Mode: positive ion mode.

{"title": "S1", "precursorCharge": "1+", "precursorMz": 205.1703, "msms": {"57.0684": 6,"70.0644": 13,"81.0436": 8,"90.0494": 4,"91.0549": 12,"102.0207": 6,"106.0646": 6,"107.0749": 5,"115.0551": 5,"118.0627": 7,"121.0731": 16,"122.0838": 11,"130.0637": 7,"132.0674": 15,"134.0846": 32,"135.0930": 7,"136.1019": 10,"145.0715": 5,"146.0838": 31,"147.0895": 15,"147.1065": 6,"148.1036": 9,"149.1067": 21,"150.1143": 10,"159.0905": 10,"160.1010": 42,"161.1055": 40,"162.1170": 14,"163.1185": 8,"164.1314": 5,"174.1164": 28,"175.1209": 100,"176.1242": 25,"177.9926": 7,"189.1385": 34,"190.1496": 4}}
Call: Best ion formula, uncertain: C13H21N2+. This spectrum alone may not be enough to confirm it. Observed at 88 s.

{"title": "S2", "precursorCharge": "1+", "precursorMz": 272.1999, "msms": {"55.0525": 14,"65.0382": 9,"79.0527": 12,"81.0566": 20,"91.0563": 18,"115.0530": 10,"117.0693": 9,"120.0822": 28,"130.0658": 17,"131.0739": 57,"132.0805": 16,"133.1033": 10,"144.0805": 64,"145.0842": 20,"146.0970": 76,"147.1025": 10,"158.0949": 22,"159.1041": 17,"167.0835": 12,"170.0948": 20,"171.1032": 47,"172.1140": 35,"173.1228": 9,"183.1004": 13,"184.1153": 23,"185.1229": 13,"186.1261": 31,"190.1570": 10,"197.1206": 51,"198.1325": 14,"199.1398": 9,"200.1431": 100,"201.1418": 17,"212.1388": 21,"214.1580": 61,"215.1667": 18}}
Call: C18H26NO+; most likely C18H25NO as [M+H]+. No structure assigned. Observed at 96 s.
Peak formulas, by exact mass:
- 65.0382 = C5H5+
- 79.0527 = C6H7+ (C12H19NO lost)
- 115.0530 = C9H7+ (C9H19NO lost)
- 117.0693 = C9H9+ (C9H17NO lost)
- 130.0658 = C9H8N+ (C9H18O lost)
- 132.0805 = C9H10N+ (C9H16O lost)
- 144.0805 = C10H10N+ (C8H16O lost)
- 146.0970 = C10H12N+ (C8H14O lost)
- 158.0949 = C11H12N+ (C7H14O lost)
- 170.0948 = C12H12N+ (C6H14O lost)
- 186.1261 = C13H16N+ (C5H10O lost)
- 200.1431 = C14H18N+ (C4H8O lost)
- 214.1580 = C15H20N+ (C3H6O lost)

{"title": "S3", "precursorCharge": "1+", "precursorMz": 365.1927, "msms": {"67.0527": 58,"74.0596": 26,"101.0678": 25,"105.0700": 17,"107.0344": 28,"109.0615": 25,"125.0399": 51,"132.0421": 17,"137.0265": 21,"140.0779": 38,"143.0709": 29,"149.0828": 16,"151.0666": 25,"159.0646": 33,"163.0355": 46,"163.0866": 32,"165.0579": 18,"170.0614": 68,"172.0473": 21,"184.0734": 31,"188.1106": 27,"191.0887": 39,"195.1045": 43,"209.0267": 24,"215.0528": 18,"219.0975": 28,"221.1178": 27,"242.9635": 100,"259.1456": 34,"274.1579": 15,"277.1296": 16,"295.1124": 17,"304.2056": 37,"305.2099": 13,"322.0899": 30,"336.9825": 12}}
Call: By mass alone: 105.0700 C8H9+, 74.0596 C3H8NO+. No confident formula. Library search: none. Observed at 100 s.

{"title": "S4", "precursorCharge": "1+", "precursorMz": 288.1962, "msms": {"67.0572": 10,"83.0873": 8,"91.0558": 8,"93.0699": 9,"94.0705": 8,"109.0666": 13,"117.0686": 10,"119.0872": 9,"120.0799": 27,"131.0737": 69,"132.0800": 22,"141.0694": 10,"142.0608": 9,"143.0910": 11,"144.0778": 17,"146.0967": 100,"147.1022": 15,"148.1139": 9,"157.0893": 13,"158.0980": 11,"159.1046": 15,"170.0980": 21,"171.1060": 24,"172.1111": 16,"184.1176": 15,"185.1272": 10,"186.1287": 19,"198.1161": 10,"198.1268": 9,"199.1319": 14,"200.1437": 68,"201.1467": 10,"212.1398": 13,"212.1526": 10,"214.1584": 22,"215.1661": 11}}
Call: Best ion formula, uncertain: C18H26NO2+. Observed at 104 s.
Peak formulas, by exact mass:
- 93.0699 = C7H9+ (C11H17NO2 lost)
- 117.0686 = C9H9+ (C9H17NO2 lost)
- 120.0799 = C8H10N+ (C10H16O2 lost)
- 141.0694 = C11H9+ (C7H17NO2 lost)
- 146.0967 = C10H12N+ (C8H14O2 lost)
- 172.1111 = C12H14N+ (C6H12O2 lost)
- 186.1287 = C13H16N+ (C5H10O2 lost)
- 198.1268 = C14H16N+ (C4H10O2 lost)
- 200.1437 = C14H18N+ (C4H8O2 lost)
- 214.1584 = C15H20N+ (C3H6O2 lost)

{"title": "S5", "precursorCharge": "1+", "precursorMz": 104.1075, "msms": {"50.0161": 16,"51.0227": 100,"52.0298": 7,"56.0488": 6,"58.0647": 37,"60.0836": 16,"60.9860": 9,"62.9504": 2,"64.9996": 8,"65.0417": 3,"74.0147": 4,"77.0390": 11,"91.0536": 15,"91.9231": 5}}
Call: Best ion formula, uncertain: C5H14NO+. Another ion of the same compound would help confirm this. Observed at 109 s.

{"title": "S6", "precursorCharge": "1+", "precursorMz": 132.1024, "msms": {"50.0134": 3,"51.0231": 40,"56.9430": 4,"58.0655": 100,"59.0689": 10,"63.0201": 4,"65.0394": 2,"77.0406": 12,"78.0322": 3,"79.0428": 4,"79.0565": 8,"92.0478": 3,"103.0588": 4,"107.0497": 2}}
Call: C6H14NO2+; most likely C6H13NO2 as [M+H]+. No structure assigned. A better scan would help confirm this. Observed at 111 s.
Peak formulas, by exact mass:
- 51.0231 = C4H3+ (C2H11NO2 lost)
- 58.0655 = C3H8N+ (C3H6O2 lost)

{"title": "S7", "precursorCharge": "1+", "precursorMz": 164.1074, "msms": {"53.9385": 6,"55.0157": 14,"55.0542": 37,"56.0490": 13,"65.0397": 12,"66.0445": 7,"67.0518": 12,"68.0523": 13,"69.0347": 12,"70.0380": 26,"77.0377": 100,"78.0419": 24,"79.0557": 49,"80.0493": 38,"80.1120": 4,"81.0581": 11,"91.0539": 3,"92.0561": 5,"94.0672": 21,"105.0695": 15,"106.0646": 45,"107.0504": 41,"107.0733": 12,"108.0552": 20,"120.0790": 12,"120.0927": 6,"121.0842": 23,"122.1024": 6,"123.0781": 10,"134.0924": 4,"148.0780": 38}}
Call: C10H14NO+; most likely C10H13NO as [M+H]+. No structure assigned. A better scan would help confirm this. Observed at 131 s.
Peak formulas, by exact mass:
- 55.0542 = C4H7+ (C6H7NO lost)
- 56.0490 = C3H6N+ (C7H8O lost)
- 65.0397 = C5H5+ (C5H9NO lost)
- 69.0347 = C4H5O+ (C6H9N lost)
- 77.0377 = C6H5+ (C4H9NO lost)
- 80.0493 = C5H6N+ (C5H8O lost)
- 105.0695 = C8H9+ (C2H5NO lost)
- 106.0646 = C7H8N+ (C3H6O lost)
- 107.0504 = C7H7O+ (C3H7N lost)

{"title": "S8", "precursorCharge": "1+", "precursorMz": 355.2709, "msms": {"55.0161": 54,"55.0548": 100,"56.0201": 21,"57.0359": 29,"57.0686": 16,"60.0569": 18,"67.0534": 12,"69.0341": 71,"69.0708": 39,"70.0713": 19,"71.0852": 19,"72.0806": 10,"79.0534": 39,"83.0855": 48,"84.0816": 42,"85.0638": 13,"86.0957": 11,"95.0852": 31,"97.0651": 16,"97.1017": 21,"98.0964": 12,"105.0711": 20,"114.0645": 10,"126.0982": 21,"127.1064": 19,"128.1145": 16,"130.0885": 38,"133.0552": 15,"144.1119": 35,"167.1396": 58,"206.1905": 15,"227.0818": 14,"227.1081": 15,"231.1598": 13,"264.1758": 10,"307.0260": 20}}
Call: C18H35N4O3+; most likely C18H34N4O3 as [M+H]+. No structure assigned. Likely class: Carboxylic acids and derivatives. A better scan would help confirm this. Observed at 133 s.
Peak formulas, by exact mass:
- 55.0548 = C4H7+
- 57.0686 = C4H9+
- 67.0534 = C5H7+
- 69.0341 = C4H5O+
- 69.0708 = C5H9+
- 71.0852 = C5H11+
- 72.0806 = C4H10N+
- 79.0534 = C6H7+
- 83.0855 = C6H11+
- 84.0816 = C5H10N+
- 85.0638 = C5H9O+
- 86.0957 = C5H12N+
- 95.0852 = C7H11+
- 97.0651 = C6H9O+
- 97.1017 = C7H13+
- 98.0964 = C6H12N+
- 105.0711 = C8H9+
- 144.1119 = C6H14N3O+
- 206.1905 = C14H24N+ (C4H11N3O3 lost)

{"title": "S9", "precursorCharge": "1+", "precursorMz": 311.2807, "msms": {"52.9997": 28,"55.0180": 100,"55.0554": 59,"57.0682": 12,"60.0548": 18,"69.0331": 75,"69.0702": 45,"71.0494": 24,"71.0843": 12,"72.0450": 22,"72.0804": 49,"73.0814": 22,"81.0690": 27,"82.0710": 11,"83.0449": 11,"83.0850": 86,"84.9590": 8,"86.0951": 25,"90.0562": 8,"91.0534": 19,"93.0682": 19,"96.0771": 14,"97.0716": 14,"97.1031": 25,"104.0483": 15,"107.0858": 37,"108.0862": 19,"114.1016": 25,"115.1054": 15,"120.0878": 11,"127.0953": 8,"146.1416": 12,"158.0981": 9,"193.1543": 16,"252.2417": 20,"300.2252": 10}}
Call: By mass alone: 107.0858 C8H11+, 90.0562 C3H8NO2+, 86.0951 C5H12N+, 83.0850 C6H11+, 72.0804 C4H10N+, 72.0450 C3H6NO+, 71.0843 C5H11+, 69.0702 C5H9+, 55.0554 C4H7+, 55.0180 C3H3O+. Commonly read as 86.0951 (leucine or isoleucine immonium), though other structures fit. Ranked ion formulas (unconfirmed): C17H35N4O+, score 0.13. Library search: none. Observed at 144 s.

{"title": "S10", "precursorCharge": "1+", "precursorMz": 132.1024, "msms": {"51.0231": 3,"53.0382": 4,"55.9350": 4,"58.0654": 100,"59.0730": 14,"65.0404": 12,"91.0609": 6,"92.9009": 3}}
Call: Composition C6H14NO2+; not identified further. A better scan would help confirm this. Observed at 156 s.
Ranked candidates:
- Alanine betaine, CC(C(=O)[O-])[N+](C)(C)C as [M+H]+, p=0.27
- (2-methoxy-2-oxoethyl)-trimethylazanium, COC(=O)C[N+](C)(C)C as [M]+, p=0.05
- Beta-alanine betaine, C[N+](C)(C)CCC(=O)[O-] as [M+H]+, p=0.03
- (3-hydroxy-2-oxopropyl)-trimethylazanium, C[N+](C)(C)CC(=O)CO as [M]+, p=0.03
- other, p=0.62
Peak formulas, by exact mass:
- 58.0654 = C3H8N+ (C3H6O2 lost)

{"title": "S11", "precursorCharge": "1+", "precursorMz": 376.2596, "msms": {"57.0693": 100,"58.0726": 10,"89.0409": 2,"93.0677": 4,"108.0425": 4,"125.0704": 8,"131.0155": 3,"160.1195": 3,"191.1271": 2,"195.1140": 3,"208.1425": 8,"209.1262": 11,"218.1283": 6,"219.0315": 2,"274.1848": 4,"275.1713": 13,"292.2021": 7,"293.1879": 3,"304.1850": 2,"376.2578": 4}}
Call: Likely CC(C)(C)C(=O)Nc1cc(NC(=O)C(C)(C)C)cc(NC(=O)C(C)(C)C)c1 (C21H33N3O3, [M+H]+). Likely class: Benzene and substituted derivatives. Observed at 165 s.
Ranked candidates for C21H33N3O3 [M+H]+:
- CC(C)(C)C(=O)Nc1cc(NC(=O)C(C)(C)C)cc(NC(=O)C(C)(C)C)c1, p=0.71
- other, p=0.29
Peak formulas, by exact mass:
- 57.0693 = C4H9+
- 125.0704 = C6H9N2O+
- 208.1425 = C11H18N3O+ (C10H16O2 lost)
- 209.1262 = C11H17N2O2+ (C10H17NO lost)
- 218.1283 = C12H16N3O+ (C9H18O2 lost)
- 292.2021 = C16H26N3O2+ (C5H8O lost)
- 376.2578 = C21H34N3O3+ (precursor)

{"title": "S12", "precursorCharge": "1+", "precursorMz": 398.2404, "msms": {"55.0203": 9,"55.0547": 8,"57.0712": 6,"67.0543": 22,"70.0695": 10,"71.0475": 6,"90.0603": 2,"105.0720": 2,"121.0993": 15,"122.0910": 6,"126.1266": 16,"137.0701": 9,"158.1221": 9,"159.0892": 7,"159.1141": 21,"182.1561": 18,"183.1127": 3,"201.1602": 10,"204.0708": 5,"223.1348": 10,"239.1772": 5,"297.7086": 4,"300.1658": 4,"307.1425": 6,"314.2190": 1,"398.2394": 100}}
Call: [M+Na]+ of C21H33N3O3; best candidate, uncertain: CC(C)(C)C(=O)Nc1cc(NC(=O)C(C)(C)C)cc(NC(=O)C(C)(C)C)c1. Another ion of the same compound would help confirm this. Observed at 165 s.
Peak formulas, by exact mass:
- 55.0547 = C4H7+
- 57.0712 = C4H9+
- 67.0543 = C5H7+
- 122.0910 = C3H12N3O2+
- 126.1266 = C8H16N+
- 137.0701 = C7H9N2O+
- 159.0892 = C8H12N2Na+
- 300.1658 = C15H23N3NaO2+ (C6H10O lost)
- 314.2190 = C17H29N3NaO+ (C4H4O2 lost)
- 398.2394 = C21H33N3NaO3+ (precursor)

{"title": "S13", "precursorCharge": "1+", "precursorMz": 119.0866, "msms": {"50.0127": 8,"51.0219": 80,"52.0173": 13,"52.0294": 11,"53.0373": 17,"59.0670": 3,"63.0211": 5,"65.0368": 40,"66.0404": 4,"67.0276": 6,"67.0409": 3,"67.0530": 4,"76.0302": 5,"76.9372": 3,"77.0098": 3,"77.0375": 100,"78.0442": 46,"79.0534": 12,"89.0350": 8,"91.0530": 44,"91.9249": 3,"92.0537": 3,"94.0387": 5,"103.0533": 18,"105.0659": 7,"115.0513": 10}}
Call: No confident formula. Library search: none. Observed at 167 s.

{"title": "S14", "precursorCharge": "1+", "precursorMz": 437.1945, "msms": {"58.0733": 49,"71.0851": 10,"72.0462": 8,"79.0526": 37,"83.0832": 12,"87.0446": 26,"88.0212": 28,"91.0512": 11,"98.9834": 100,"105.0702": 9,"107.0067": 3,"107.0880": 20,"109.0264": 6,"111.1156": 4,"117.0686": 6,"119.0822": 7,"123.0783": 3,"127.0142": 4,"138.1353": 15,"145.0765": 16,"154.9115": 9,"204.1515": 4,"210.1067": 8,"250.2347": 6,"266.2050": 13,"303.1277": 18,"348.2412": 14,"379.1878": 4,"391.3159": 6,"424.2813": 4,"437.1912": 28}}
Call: [M+Na]+ of C24H30O6; best candidate, uncertain: Eplerenone, COC(=O)C1CC2=CC(=O)CCC2(C)C23OC2CC2(C)C(CCC24CCC(=O)O4)C13. A better scan would help confirm this. Observed at 170 s.
Ranked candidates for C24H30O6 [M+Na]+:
- Eplerenone, COC(=O)C1CC2=CC(=O)CCC2(C)C23OC2CC2(C)C(CCC24CCC(=O)O4)C13, p=0.53
- other, p=0.47
Peak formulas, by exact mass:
- 71.0851 = C5H11+
- 87.0446 = C4H7O2+
- 105.0702 = C8H9+
- 109.0264 = C4H6NaO2+
- 437.1912 = C24H30NaO6+ (precursor)

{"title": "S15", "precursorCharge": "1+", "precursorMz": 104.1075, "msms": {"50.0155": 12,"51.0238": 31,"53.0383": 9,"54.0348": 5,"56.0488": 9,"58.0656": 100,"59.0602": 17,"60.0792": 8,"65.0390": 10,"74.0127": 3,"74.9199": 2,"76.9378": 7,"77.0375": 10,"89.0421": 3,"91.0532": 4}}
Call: Likely Choline, C[N+](C)(C)CCO (C5H14NO, [M]+). Likely class: Organonitrogen compounds. A better scan would help confirm this. Observed at 191 s.
Ranked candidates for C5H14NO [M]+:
- Choline, C[N+](C)(C)CCO, p=0.80
- other, p=0.20
Peak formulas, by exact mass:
- 53.0383 = C4H5+ (CH9NO lost)
- 56.0488 = C3H6N+ (C2H8O lost)
- 58.0656 = C3H8N+ dimethyliminium

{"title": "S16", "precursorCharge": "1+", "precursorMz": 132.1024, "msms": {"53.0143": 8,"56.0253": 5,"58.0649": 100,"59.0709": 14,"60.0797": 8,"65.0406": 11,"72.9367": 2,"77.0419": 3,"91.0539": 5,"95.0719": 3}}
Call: Likely Beta-alanine betaine, C[N+](C)(C)CCC(=O)[O-] or a close isomer (C6H13NO2, [M+H]+). Likely class: Organonitrogen compounds. Observed at 192 s.
Ranked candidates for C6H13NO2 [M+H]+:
- Beta-alanine betaine, C[N+](C)(C)CCC(=O)[O-], p=0.71
- other, p=0.29
Peak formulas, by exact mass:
- 58.0649 = C3H8N+ dimethyliminium
- 60.0797 = C3H10N+ protonated trimethylamine

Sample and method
Species named by the depositors: Marine sponges, algae and tunicates
Preparation in this study: Ethanol extracts partitioned with n-BuOH, analysed by UPLC-QTOF-MS/MS (Agilent 6545); pure compounds run as authentic standards.
Study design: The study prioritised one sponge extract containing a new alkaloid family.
Sample metadata: extract: n-BuOH partition of EtOH extract; method: UPLC-QTOF MS/MS, Agilent 6545; material: marine sponge n-BuOH extract
Title: Marine Specimens Lab
